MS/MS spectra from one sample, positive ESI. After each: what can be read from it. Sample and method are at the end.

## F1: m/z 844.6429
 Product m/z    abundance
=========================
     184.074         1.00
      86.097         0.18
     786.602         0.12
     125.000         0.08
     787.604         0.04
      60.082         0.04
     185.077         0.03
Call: Tentative composition C47H91NO9P+. Likely class: Glycerophospholipids. Retention time: 12.9 min.
Assigned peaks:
  m/z 786.602 C44H85NO8P+ (loss of C3H6O)
  m/z 184.074 C5H15NO4P+
  m/z 125.000 C2H6O4P+
  m/z 86.097 C5H12N+

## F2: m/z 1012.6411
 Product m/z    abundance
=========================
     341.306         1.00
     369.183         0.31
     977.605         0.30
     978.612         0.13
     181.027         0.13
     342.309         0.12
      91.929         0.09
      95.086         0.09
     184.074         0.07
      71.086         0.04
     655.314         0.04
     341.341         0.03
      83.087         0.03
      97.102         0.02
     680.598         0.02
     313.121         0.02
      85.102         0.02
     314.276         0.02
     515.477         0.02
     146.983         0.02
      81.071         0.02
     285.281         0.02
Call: Losses from the precursor: H2O + NH3 to 977.605. Low-mass fragments fit 95.086 C7H11+. Retention time: 13.0 min.

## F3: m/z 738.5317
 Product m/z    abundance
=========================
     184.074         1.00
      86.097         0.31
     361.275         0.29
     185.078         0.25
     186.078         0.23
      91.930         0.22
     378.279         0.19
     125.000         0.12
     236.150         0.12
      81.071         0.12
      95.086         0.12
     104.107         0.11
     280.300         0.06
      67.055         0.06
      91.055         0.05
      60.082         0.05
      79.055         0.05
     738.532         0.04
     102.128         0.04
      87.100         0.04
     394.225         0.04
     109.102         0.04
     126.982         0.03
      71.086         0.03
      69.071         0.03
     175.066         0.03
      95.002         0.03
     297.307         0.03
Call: Low-mass fragments fit 104.107 C5H14NO+, 95.086 C7H11+, 91.055 C7H7+, 86.097 C5H12N+, 81.071 C6H9+, 67.055 C5H7+. Retention time: 13.0 min.

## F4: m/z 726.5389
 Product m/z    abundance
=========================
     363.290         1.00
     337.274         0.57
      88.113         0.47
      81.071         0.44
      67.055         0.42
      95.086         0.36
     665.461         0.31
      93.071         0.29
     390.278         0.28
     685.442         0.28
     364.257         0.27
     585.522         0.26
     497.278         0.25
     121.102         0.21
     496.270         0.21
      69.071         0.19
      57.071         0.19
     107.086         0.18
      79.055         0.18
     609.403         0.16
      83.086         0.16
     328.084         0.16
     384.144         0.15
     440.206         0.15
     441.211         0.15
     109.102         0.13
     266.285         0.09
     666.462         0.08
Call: Tentatively the lipid PE O-36:4 (C41H76NO7P, [M+H]+). Retention time: 13.1 min.
Assigned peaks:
  m/z 390.278 C20H41NO4P+
  m/z 363.290 C23H39O3+
  m/z 337.274 C21H37O3+
  m/z 266.285 C18H36N+
  m/z 121.102 C9H13+
  m/z 109.102 C8H13+
  m/z 107.086 C8H11+
  m/z 95.086 C7H11+
  m/z 93.071 C7H9+
  m/z 88.113 C5H14N+
  m/z 83.086 C6H11+
  m/z 81.071 C6H9+
  m/z 79.055 C6H7+
  m/z 69.071 C5H9+
  m/z 67.055 C5H7+
  m/z 57.071 C4H9+

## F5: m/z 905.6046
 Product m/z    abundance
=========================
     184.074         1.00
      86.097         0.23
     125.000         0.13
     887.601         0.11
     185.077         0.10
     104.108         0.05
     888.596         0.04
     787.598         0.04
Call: Tentative composition C51H87NO10P+. The selected precursor is its M+1 isotope peak. Retention time: 13.1 min.

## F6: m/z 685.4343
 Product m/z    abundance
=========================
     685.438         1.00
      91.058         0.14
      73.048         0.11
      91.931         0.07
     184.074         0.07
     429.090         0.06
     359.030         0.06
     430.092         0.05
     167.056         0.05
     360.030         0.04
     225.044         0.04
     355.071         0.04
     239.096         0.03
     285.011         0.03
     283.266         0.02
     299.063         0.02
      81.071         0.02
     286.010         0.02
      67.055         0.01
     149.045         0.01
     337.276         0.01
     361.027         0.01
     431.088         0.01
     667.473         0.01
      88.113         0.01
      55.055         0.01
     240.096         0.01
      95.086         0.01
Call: Likely siloxane background ion. Retention time: 13.1 min.

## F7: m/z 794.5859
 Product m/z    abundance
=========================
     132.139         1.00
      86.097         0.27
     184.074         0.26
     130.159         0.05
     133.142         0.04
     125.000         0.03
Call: Low-mass fragments fit 132.139 C7H18NO+, 86.097 C5H12N+. Retention time: 13.1 min.

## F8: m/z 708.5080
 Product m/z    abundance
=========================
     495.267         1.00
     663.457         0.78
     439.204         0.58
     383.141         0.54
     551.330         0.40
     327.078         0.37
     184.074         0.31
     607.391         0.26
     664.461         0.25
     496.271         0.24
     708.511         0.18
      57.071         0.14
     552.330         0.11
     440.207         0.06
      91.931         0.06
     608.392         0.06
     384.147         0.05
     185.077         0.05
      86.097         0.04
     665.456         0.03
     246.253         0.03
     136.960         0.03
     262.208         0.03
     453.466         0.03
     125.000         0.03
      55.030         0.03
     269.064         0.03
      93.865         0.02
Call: Losses from the precursor: C2H7N to 663.457. Low-mass fragments fit 57.071 C4H9+. Retention time: 13.1 min.

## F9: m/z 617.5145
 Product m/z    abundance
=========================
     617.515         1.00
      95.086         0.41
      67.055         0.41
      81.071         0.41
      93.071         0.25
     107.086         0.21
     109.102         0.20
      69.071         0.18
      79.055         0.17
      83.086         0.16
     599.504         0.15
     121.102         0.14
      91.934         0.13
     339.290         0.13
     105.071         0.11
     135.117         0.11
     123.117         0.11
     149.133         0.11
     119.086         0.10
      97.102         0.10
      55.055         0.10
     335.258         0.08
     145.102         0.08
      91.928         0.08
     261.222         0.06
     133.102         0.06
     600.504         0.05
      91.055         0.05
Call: Tentative composition C39H69O5+. Retention time: 13.1 min.
Assigned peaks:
  m/z 617.515 precursor
  m/z 599.504 C39H67O4+ (loss of H2O)
  m/z 339.290 C21H39O3+
  m/z 335.258 C21H35O3+
  m/z 261.222 C18H29O+
  m/z 149.133 C11H17+
  m/z 145.102 C11H13+
  m/z 135.117 C10H15+
  m/z 133.102 C10H13+
  m/z 123.117 C9H15+
  m/z 121.102 C9H13+
  m/z 119.086 C9H11+
  m/z 109.102 C8H13+
  m/z 107.086 C8H11+
  m/z 105.071 C8H9+
  m/z 97.102 C7H13+
  m/z 95.086 C7H11+
  m/z 93.071 C7H9+
  m/z 91.055 C7H7+
  m/z 83.086 C6H11+
  m/z 81.071 C6H9+
  m/z 79.055 C6H7+
  m/z 69.071 C5H9+
  m/z 67.055 C5H7+
  m/z 55.055 C4H7+

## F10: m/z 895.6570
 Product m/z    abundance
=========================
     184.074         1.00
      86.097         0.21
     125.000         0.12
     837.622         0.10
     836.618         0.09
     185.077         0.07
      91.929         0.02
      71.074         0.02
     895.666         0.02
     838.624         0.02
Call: Likely the lipid PC 42:6;O (C50H88NO9P, [M+NH4]+). This scan alone may not settle the call. Retention time: 13.1 min.
Assigned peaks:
  m/z 895.666 precursor
  m/z 837.622 C47H86N2O8P+ (loss of C3H6O)
  m/z 836.618 C48H87NO8P+ (loss of C2H5NO)
  m/z 184.074 C5H15NO4P+
  m/z 125.000 C2H6O4P+
  m/z 86.097 C5H12N+

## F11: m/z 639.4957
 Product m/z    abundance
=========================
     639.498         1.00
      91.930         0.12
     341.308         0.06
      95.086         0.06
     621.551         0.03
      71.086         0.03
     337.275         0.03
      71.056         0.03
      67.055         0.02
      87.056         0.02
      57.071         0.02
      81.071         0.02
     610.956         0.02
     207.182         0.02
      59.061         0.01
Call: Tentative composition C39H68NaO5+. This ion alone may not settle the call. Retention time: 13.1 min.

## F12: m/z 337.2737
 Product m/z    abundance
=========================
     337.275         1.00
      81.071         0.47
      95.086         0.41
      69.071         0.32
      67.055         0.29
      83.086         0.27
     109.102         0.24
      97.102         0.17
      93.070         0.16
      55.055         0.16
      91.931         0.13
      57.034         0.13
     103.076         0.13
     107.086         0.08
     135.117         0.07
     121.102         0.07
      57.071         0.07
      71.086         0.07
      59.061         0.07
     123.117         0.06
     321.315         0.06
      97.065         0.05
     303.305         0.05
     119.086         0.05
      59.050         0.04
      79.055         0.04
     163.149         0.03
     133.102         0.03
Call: Tentatively the lipid MG 18:2 (C21H38O4, [M+H-H2O]+). Retention time: 13.1 min.
Assigned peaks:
  m/z 337.275 precursor
  m/z 163.149 C12H19+
  m/z 135.117 C10H15+
  m/z 133.102 C10H13+
  m/z 123.117 C9H15+
  m/z 121.102 C9H13+
  m/z 119.086 C9H11+
  m/z 109.102 C8H13+
  m/z 107.086 C8H11+
  m/z 103.076 C5H11O2+
  m/z 97.102 C7H13+
  m/z 97.065 C6H9O+
  m/z 95.086 C7H11+
  m/z 93.070 C7H9+
  m/z 83.086 C6H11+
  m/z 81.071 C6H9+
  m/z 79.055 C6H7+
  m/z 71.086 C5H11+
  m/z 69.071 C5H9+
  m/z 67.055 C5H7+
  m/z 59.050 C3H7O+
  m/z 57.071 C4H9+
  m/z 57.034 C3H5O+
  m/z 55.055 C4H7+

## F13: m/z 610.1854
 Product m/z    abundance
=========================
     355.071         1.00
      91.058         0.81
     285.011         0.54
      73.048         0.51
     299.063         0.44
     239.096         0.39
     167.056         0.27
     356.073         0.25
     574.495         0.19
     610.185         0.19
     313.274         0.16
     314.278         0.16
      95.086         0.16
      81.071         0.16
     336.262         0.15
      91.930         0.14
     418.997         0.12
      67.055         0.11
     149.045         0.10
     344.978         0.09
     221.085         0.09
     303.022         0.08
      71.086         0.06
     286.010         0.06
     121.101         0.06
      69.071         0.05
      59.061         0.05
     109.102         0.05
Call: Likely siloxane background ion. Retention time: 13.2 min.

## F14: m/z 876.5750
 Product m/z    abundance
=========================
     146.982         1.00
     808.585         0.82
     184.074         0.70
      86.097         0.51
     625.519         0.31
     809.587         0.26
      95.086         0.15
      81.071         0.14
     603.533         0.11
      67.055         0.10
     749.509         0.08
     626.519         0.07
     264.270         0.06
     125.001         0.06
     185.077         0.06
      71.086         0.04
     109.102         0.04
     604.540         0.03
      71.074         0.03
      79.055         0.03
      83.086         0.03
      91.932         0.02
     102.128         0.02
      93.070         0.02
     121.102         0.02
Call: Low-mass fragments fit 95.086 C7H11+, 86.097 C5H12N+, 81.071 C6H9+, 67.055 C5H7+. Retention time: 13.2 min.

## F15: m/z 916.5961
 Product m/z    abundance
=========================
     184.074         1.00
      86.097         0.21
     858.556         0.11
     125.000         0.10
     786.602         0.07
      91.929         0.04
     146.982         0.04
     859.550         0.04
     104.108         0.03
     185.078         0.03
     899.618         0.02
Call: Tentative composition C50H88NNaO10P+. This ion alone may not settle the call. Retention time: 13.2 min.
Assigned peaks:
  m/z 146.982 C2H5NaO4P+
  m/z 86.097 C5H12N+

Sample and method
Organism: Homo sapiens
MS platform: Q-Exactive
Study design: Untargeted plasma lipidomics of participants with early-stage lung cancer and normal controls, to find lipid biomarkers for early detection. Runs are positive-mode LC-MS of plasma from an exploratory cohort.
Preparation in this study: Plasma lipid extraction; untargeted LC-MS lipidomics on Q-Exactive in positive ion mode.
Material: plasma
Clinical group: early-stage lung cancer
Method: positive mode LC-MS, Q-Exactive
Title: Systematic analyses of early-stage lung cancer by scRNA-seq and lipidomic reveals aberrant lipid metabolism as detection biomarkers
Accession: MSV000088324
